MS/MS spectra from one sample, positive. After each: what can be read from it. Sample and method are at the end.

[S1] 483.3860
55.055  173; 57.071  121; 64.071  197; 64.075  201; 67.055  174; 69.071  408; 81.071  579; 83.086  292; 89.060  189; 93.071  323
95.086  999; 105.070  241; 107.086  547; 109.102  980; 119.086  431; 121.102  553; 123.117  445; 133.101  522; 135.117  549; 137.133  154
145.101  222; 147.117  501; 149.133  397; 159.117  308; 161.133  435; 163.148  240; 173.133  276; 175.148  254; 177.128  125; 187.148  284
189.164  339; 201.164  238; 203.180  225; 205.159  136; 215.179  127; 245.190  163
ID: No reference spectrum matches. Formula: undetermined. Fragments with one fitting formula: 109.102 C8H13+, 95.086 C7H11+, 81.071 C6H9+. tR 7.7 min.

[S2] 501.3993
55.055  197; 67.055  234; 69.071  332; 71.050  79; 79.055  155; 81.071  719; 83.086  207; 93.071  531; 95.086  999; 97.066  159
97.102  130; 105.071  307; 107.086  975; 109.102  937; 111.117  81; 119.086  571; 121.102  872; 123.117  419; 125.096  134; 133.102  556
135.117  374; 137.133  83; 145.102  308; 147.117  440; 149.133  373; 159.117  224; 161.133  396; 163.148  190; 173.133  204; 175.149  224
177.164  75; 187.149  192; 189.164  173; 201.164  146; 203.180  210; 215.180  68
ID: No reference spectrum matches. Formula: undetermined. Fragments with one fitting formula: 109.102 C8H13+, 107.086 C8H11+, 95.086 C7H11+. tR 7.6 min.

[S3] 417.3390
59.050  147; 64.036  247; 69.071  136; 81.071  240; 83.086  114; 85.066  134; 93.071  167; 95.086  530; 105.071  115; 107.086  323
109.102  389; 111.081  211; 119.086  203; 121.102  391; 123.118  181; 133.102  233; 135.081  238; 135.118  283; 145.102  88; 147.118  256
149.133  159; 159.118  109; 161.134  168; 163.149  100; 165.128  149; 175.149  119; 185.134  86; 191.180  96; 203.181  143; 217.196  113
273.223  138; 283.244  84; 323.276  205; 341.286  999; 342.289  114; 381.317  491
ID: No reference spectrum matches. Formula: undetermined. Fragments with one fitting formula: 135.081 C9H11O+, 119.086 C9H11+, 109.102 C8H13+. tR 7.7 min.

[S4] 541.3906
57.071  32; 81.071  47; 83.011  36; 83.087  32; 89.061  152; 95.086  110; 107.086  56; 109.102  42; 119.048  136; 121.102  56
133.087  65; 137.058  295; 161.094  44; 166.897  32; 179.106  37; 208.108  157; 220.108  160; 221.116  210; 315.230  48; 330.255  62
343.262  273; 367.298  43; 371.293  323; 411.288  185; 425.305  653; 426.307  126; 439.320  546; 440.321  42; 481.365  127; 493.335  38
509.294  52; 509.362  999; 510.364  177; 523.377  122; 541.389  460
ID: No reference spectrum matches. Formula: undetermined. Fragments with one fitting formula: 107.086 C8H11+, 89.061 C4H9O2+. Often a marker: 89.061 (polyethylene glycol unit); isomers are possible. tR 7.7 min.

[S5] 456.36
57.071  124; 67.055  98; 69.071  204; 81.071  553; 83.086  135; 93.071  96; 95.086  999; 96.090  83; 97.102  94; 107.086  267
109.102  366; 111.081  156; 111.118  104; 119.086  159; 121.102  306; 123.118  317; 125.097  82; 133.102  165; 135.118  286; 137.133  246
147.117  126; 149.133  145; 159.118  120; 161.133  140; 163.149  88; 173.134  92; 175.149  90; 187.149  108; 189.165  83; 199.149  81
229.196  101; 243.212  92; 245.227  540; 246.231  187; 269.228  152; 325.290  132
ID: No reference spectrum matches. Formula: undetermined. Fragments with one fitting formula: 109.102 C8H13+, 107.086 C8H11+, 95.086 C7H11+. tR 7.6 min.

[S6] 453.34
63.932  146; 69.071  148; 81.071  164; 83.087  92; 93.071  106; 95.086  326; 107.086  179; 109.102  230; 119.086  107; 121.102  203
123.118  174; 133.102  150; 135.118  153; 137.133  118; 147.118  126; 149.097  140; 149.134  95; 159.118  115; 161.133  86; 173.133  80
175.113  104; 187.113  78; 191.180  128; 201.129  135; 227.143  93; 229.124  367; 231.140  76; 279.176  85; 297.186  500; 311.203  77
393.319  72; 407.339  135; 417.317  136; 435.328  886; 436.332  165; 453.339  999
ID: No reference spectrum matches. Formula: undetermined. Fragments with one fitting formula: 149.097 C10H13O+, 137.133 C10H17+, 107.086 C8H11+. tR 7.7 min.

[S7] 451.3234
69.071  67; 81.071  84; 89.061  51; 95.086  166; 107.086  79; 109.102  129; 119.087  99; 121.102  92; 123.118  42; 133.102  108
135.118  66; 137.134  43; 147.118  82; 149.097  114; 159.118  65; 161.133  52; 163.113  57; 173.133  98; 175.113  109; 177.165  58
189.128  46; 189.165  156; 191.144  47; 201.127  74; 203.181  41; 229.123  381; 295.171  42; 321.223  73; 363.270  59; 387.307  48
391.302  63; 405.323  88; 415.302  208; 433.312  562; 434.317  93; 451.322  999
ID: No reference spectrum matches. Formula: undetermined. Fragments with one fitting formula: 149.097 C10H13O+, 109.102 C8H13+, 95.086 C7H11+. tR 7.7 min.

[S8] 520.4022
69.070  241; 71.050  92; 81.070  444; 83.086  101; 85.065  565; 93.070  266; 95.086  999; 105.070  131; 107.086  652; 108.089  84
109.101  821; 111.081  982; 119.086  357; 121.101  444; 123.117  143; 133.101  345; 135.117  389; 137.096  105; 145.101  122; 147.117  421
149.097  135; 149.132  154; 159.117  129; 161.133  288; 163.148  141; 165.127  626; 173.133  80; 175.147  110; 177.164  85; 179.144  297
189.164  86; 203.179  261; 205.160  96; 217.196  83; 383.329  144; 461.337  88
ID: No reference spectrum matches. Formula: undetermined. Fragments with one fitting formula: 111.081 C7H11O+, 109.101 C8H13+, 95.086 C7H11+. tR 7.7 min.

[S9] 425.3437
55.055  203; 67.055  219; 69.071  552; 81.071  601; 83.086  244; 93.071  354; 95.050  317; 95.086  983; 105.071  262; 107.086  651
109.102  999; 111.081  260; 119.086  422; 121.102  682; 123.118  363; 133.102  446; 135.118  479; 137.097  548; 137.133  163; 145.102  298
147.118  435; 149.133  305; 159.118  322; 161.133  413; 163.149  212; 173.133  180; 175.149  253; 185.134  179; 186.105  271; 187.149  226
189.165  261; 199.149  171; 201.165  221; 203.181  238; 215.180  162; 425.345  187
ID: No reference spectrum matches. Formula: undetermined. Fragments with one fitting formula: 137.097 C9H13O+, 119.086 C9H11+, 109.102 C8H13+. tR 7.7 min.

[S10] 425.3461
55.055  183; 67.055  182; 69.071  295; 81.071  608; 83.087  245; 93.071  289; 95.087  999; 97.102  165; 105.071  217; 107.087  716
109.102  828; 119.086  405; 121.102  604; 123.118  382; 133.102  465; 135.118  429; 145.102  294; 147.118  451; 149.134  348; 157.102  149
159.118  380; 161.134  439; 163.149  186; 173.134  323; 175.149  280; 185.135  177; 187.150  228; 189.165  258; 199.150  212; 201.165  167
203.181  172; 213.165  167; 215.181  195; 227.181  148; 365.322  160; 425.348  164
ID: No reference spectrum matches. Formula: undetermined. Fragments with one fitting formula: 163.149 C12H19+. tR 7.7 min.

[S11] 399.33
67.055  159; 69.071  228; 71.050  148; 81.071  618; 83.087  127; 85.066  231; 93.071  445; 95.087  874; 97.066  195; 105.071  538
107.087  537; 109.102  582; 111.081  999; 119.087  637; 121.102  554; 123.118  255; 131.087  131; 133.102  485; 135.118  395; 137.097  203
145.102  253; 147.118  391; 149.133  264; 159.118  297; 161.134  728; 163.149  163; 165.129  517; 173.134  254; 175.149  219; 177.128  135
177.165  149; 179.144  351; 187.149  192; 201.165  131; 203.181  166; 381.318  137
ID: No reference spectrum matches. Formula: undetermined. Fragments with one fitting formula: 137.097 C9H13O+. tR 7.7 min.

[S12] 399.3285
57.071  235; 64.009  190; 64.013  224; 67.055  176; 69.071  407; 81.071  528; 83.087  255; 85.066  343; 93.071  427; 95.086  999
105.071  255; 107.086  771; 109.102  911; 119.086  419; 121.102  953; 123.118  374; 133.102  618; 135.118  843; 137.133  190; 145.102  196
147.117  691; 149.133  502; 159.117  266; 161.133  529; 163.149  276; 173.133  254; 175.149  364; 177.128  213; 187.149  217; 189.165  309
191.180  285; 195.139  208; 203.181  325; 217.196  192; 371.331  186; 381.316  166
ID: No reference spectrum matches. Formula: undetermined. Fragments with one fitting formula: 109.102 C8H13+, 107.086 C8H11+, 95.086 C7H11+. tR 7.7 min.

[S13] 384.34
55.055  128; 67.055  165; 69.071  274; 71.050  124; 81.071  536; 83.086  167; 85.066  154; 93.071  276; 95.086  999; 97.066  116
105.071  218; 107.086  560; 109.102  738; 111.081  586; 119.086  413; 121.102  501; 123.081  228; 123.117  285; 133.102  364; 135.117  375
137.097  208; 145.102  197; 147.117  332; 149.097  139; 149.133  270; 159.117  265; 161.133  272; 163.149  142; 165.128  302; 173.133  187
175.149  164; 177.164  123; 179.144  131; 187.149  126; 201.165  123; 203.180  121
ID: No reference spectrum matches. Formula: undetermined. Fragments with one fitting formula: 111.081 C7H11O+, 109.102 C8H13+, 95.086 C7H11+. tR 7.7 min.

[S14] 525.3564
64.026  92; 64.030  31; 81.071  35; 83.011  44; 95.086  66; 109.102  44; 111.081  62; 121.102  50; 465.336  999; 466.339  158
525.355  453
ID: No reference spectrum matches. Formula: undetermined. Fragments with one fitting formula: 111.081 C7H11O+, 95.086 C7H11+. tR 7.7 min.

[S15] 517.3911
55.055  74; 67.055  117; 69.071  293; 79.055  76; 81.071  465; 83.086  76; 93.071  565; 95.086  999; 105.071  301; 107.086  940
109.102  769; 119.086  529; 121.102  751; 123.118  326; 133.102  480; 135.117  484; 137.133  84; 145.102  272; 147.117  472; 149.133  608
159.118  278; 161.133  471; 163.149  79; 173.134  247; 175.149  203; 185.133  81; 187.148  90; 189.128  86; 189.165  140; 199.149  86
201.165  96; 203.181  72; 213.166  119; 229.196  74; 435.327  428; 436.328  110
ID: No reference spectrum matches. Formula: undetermined. Fragments with one fitting formula: 109.102 C8H13+, 107.086 C8H11+, 95.086 C7H11+. tR 7.7 min.

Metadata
Sample origin: Euphorbiaceae
Instrument: Q-Exactive Plus
Preparation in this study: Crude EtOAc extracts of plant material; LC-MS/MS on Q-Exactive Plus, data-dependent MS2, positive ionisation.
Setting: New Caledonia
Method: Q-Exactive Plus, ddMS2, positive mode
Extract: ethyl acetate
Material: plant crude extract
Project: New Caledonian Euphorbiaceae part2
Repository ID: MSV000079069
